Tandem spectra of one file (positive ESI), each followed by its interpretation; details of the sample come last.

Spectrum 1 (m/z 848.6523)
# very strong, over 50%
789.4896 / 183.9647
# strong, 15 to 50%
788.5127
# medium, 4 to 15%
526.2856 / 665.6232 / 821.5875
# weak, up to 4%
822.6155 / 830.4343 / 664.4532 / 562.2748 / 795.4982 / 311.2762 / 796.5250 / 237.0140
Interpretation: The ion is C50H91NO7P+. A better scan would help confirm this. Much of the strong signal is not assigned to this ion. Eluted at 22.8 min.

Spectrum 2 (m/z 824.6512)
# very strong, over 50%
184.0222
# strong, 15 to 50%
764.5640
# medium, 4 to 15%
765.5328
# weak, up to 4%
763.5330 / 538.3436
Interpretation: Best ion formula, uncertain: C48H91NO7P+. Much of the strong signal is not assigned to this ion. Eluted at 22.9 min.

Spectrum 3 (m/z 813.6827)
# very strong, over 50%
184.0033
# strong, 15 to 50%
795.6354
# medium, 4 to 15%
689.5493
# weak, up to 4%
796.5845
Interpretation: Best ion formula, uncertain: C47H94N2O6P+. Eluted at 22.9 min.

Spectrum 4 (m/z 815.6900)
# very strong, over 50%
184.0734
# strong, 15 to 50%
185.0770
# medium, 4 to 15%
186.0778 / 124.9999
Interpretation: Tentatively the lipid SM 42:2;O2 (C47H93N2O6P, [M+H]+). What was isolated is the M+2 isotope of that ion. Estimated probability 0.62. Eluted at 22.9 min.

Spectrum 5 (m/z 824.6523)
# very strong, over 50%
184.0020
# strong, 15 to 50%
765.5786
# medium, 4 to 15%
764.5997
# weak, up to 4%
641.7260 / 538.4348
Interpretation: C48H91NO7P+; most likely C48H90NO7P as [M+H]+. No structure assigned. A better scan would help confirm this. Estimated probability 0.75. Eluted at 23.0 min.
Annotated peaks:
  765.5786 C45H82O7P+

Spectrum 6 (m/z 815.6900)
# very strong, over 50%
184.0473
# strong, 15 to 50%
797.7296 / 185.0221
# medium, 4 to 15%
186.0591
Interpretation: Best ion formula, uncertain: C47H94N2O6P+. What was isolated is the M+2 isotope of that ion. Eluted at 23.1 min.

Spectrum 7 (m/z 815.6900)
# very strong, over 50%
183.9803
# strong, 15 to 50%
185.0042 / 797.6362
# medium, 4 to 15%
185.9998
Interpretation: Tentatively the lipid SM 42:2;O2 (C47H93N2O6P, [M+H]+). What was isolated is the M+2 isotope of that ion. Estimated probability 0.56. Eluted at 23.3 min.

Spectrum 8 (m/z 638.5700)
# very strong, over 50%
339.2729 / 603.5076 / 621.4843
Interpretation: Best ion formula, uncertain: C39H76NO5+. A better scan would help confirm this. Much of the strong signal is not assigned to this ion. Eluted at 23.3 min.

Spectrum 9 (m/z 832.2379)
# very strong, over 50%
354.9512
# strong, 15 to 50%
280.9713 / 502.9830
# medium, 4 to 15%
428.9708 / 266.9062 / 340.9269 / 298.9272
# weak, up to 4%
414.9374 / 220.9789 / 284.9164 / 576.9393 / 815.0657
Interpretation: Reads as siloxane background ion. A better scan would help confirm this. Estimated probability 0.93. Eluted at 23.4 min.

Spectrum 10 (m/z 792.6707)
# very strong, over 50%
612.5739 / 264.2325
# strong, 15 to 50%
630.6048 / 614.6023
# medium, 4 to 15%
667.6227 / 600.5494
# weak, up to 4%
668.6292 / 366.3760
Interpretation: Likely the lipid HexCer 42:2;O2 (C48H91NO8, [M+H-H2O]+). A better scan would help confirm this. Estimated probability 0.73. Eluted at 23.5 min.
Annotated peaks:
  667.6227 C42H83O5+
  630.6048 C38H80NO5+
  614.6023 C42H78O2+•
  612.5739 C41H74NO2+
  264.2325 C17H30NO+

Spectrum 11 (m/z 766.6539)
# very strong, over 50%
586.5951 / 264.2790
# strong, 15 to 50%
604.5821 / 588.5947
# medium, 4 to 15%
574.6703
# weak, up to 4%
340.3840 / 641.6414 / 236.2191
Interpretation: The ion is C46H88NO7+. A better scan would help confirm this. Eluted at 23.5 min.

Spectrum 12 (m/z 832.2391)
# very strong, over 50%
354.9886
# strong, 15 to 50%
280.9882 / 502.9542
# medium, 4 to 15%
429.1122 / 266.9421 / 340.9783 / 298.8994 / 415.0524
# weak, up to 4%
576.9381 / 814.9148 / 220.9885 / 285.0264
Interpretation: Reads as siloxane background ion. A better scan would help confirm this. Estimated probability 0.93. Eluted at 23.5 min.

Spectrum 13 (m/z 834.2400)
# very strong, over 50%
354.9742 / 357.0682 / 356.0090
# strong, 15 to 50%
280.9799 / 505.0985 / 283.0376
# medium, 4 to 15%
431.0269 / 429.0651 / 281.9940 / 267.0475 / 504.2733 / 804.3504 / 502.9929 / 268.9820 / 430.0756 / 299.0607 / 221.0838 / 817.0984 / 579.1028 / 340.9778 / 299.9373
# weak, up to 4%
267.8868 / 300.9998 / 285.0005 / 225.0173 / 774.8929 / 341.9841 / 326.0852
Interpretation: Reads as siloxane background ion. A better scan would help confirm this. Estimated probability 0.93. Eluted at 23.6 min.

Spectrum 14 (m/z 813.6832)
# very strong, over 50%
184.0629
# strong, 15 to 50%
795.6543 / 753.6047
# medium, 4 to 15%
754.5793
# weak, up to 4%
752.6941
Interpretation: Likely the lipid SM 42:2;O2 (C47H93N2O6P, [M+H]+). A better scan would help confirm this. Estimated probability 0.78. Eluted at 23.6 min.
Annotated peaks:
  753.6047 C44H84NO6P+•
  184.0629 C11H8N2O+•

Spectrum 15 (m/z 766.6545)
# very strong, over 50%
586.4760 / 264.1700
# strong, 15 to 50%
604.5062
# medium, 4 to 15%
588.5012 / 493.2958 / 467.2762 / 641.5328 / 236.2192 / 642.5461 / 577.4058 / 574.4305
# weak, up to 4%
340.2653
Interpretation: The ion is C46H88NO7+. A better scan would help confirm this. Eluted at 23.6 min.

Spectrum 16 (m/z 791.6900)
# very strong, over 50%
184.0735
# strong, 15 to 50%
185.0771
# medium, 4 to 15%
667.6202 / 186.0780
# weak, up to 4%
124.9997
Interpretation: Tentatively the lipid PE-Cer 43:0;O2 (C45H93N2O6P, [M+H]+). What was isolated is the M+2 isotope of that ion. Estimated probability 0.57. Eluted at 23.6 min.

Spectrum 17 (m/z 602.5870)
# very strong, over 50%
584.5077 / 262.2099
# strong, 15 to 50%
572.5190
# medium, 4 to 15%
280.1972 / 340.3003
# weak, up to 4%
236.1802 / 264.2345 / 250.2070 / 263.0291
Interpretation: The ion is C40H76NO2+. A better scan would help confirm this. Much of the strong signal is not assigned to this ion. Eluted at 23.7 min.

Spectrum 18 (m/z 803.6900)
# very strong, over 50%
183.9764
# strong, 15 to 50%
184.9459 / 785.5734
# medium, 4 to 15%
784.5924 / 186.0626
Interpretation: Best ion formula, uncertain: C46H94N2O6P+. What was isolated is the M+2 isotope of that ion. Eluted at 23.8 min.

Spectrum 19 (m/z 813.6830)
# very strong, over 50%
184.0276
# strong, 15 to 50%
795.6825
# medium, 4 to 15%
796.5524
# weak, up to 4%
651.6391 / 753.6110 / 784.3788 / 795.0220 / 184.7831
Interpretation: C47H94N2O6P+; most likely C47H93N2O6P as [M+H]+. No structure assigned. Likely class: Sphingolipids. A better scan would help confirm this. Estimated probability 0.79. Eluted at 23.9 min.

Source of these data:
Source: Homo sapiens
Instrument: LTQ Velos ETD
Preparation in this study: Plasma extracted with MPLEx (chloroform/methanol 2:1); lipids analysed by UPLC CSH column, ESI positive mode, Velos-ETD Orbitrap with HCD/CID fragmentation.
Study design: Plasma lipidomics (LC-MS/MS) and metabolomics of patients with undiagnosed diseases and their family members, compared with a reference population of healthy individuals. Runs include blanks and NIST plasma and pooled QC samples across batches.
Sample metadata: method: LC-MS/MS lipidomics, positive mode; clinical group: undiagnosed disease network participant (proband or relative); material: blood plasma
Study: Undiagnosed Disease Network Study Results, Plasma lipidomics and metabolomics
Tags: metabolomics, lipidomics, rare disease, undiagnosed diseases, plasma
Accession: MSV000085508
